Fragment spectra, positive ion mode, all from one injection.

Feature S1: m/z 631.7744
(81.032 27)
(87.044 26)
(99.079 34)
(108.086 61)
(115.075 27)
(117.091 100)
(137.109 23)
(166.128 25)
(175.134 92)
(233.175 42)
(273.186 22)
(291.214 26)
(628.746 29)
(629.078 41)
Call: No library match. No formula scored well. By mass alone: 117.091 C6H13O2+, 87.044 C4H7O2+. tR 8.8 min.

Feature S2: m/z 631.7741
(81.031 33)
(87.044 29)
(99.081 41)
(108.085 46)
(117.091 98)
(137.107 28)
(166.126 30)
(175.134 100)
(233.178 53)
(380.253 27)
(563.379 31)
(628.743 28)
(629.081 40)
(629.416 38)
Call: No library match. No formula scored well. By mass alone: 137.107 C8H13N2+, 117.091 C6H13O2+, 99.081 C6H11O+, 87.044 C4H7O2+. tR 8.8 min.

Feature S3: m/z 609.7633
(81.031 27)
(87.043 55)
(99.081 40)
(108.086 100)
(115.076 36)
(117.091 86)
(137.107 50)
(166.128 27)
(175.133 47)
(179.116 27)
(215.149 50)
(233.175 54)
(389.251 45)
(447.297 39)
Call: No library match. No formula scored well. By mass alone: 137.107 C8H13N2+, 117.091 C6H13O2+, 99.081 C6H11O+. tR 8.9 min.

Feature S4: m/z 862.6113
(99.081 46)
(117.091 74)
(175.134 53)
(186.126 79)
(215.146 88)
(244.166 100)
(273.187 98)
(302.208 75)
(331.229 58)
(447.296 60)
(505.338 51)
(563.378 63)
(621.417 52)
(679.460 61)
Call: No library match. No formula scored well. By mass alone: 117.091 C6H13O2+, 99.081 C6H11O+. tR 8.8 min.

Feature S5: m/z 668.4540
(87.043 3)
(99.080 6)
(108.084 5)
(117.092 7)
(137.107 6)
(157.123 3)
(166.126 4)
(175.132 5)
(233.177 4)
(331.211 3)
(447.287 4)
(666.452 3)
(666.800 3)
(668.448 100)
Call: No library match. No formula scored well. By mass alone: 137.107 C8H13N2+, 99.080 C6H11O+. tR 8.8 min.

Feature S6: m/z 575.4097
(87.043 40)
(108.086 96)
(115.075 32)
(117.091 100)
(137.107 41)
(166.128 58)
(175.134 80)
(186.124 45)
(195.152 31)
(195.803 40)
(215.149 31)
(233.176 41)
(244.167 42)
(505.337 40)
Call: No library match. No formula scored well. By mass alone: 137.107 C8H13N2+, 117.091 C6H13O2+. tR 8.8 min.

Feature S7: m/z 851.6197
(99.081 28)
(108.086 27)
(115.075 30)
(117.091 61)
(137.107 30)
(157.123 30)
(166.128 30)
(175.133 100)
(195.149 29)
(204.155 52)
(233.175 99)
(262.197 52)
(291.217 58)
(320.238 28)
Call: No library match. No formula scored well. By mass alone: 157.123 C9H17O2+, 137.107 C8H13N2+, 99.081 C6H11O+. tR 8.8 min.

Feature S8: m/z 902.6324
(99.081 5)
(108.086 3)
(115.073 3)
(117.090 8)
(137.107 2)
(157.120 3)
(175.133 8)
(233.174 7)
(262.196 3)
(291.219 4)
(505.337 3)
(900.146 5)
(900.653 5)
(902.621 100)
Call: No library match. No formula scored well. By mass alone: 137.107 C8H13N2+, 99.081 C6H11O+. tR 8.9 min.

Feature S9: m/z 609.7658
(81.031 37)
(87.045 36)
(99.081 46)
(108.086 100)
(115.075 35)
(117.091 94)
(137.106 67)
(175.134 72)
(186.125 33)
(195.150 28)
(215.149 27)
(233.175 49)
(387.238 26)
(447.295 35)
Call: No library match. No formula scored well. By mass alone: 137.106 C8H13N2+. tR 8.9 min.

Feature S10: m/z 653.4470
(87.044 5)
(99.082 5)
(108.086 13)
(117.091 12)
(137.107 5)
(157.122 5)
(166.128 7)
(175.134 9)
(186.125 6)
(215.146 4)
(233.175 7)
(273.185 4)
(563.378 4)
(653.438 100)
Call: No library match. No formula scored well. By mass alone: 157.122 C9H17O2+, 137.107 C8H13N2+, 117.091 C6H13O2+, 87.044 C4H7O2+. tR 8.8 min.

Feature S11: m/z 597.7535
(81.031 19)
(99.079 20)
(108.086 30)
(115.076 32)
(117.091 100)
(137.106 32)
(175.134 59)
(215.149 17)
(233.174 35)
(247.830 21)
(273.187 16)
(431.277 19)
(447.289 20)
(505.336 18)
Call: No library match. No formula scored well. By mass alone: 117.091 C6H13O2+, 115.076 C6H11O2+. tR 8.7 min.

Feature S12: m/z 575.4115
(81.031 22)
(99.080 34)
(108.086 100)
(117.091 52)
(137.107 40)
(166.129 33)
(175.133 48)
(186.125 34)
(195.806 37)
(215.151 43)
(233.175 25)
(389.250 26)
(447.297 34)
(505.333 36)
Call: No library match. No formula scored well. By mass alone: 137.107 C8H13N2+, 117.091 C6H13O2+. tR 8.8 min.

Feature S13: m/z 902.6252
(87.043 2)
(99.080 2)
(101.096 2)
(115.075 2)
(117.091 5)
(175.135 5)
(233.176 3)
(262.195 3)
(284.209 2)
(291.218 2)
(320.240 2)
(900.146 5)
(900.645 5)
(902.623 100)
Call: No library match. No formula scored well. By mass alone: 117.091 C6H13O2+, 87.043 C4H7O2+. tR 8.9 min.

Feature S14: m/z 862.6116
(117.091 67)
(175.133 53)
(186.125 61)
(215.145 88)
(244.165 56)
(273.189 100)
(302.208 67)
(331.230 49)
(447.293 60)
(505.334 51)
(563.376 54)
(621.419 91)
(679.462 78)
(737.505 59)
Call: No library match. No formula scored well. By mass alone: 117.091 C6H13O2+. tR 8.8 min.

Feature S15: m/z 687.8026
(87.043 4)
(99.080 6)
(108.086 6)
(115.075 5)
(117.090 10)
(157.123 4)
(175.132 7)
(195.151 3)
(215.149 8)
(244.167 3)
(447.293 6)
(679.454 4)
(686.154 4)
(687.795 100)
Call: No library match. No formula scored well. By mass alone: 157.123 C9H17O2+, 115.075 C6H11O2+, 87.043 C4H7O2+. tR 8.9 min.

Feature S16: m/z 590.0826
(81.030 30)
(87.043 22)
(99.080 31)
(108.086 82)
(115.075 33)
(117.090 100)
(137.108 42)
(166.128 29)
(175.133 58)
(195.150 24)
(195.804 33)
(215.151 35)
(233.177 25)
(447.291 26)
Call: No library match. No formula scored well. By mass alone: 115.075 C6H11O2+. tR 8.7 min.

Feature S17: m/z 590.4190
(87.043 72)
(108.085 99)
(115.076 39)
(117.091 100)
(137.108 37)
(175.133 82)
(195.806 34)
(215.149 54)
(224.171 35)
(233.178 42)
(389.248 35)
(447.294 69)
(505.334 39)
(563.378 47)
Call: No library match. No formula scored well. By mass alone: 137.108 C8H13N2+, 117.091 C6H13O2+, 87.043 C4H7O2+. tR 8.7 min.

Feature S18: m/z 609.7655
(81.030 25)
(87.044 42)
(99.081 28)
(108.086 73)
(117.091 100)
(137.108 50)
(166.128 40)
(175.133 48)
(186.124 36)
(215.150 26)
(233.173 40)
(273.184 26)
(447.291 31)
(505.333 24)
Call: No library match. No formula scored well. By mass alone: 137.108 C8H13N2+, 117.091 C6H13O2+, 99.081 C6H11O+, 87.044 C4H7O2+. tR 8.9 min.

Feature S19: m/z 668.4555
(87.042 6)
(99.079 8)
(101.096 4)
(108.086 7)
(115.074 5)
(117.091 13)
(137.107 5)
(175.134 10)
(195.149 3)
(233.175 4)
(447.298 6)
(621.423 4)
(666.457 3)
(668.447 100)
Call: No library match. No formula scored well. By mass alone: 137.107 C8H13N2+, 117.091 C6H13O2+, 101.096 C6H13O+. tR 8.7 min.

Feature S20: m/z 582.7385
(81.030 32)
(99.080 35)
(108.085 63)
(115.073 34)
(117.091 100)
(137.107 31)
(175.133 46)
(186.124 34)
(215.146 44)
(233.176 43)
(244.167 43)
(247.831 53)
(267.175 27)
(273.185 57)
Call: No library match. No formula scored well. By mass alone: 137.107 C8H13N2+, 117.091 C6H13O2+, 99.080 C6H11O+. tR 8.8 min.

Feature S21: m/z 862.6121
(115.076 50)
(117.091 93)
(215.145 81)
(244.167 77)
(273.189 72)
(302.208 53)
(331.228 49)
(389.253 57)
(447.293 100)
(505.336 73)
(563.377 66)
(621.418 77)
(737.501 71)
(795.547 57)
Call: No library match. No formula scored well. tR 8.8 min.

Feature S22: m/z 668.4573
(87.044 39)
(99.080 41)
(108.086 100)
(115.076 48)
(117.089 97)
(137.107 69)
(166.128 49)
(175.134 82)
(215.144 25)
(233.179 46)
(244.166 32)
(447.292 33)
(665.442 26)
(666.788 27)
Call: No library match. No formula scored well. By mass alone: 137.107 C8H13N2+, 115.076 C6H11O2+, 99.080 C6H11O+, 87.044 C4H7O2+. tR 8.7 min.

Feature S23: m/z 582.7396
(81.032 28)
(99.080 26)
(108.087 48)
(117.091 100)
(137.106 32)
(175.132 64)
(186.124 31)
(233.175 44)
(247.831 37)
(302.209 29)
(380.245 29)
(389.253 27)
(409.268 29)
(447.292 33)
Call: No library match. No formula scored well. By mass alone: 117.091 C6H13O2+, 99.080 C6H11O+. tR 8.8 min.

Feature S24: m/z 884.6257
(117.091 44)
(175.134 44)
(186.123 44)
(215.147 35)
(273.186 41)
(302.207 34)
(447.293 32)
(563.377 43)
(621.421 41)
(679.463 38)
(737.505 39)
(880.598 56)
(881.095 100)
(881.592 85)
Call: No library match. No formula scored well. By mass alone: 117.091 C6H13O2+. tR 8.7 min.

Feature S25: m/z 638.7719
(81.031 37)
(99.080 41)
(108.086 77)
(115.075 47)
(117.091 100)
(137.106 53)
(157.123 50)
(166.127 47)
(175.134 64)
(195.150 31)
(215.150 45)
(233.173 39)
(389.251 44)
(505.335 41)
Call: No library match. No formula scored well. By mass alone: 157.123 C9H17O2+, 137.106 C8H13N2+, 117.091 C6H13O2+, 115.075 C6H11O2+, 99.080 C6H11O+. tR 8.8 min.

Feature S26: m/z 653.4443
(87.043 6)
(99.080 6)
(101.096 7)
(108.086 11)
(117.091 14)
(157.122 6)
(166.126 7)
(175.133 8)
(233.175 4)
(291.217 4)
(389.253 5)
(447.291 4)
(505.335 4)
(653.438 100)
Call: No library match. No formula scored well. By mass alone: 157.122 C9H17O2+, 117.091 C6H13O2+, 101.096 C6H13O+, 87.043 C4H7O2+. tR 8.8 min.

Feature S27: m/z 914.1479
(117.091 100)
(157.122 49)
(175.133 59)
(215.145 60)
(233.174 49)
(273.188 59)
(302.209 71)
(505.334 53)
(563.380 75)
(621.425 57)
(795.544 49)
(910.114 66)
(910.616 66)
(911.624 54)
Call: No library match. No formula scored well. By mass alone: 157.122 C9H17O2+, 117.091 C6H13O2+. tR 8.9 min.

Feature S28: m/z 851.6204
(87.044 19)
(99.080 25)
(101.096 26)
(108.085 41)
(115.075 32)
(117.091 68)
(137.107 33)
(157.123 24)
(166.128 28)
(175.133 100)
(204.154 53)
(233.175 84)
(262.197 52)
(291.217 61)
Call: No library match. No formula scored well. By mass alone: 137.107 C8H13N2+, 117.091 C6H13O2+, 115.075 C6H11O2+, 101.096 C6H13O+, 87.044 C4H7O2+. tR 8.8 min.

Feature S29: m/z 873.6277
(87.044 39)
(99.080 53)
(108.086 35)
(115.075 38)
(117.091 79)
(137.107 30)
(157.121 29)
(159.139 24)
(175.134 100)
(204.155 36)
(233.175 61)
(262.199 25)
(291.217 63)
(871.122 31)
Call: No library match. No formula scored well. By mass alone: 137.107 C8H13N2+, 117.091 C6H13O2+, 115.075 C6H11O2+, 99.080 C6H11O+, 87.044 C4H7O2+. tR 8.7 min.
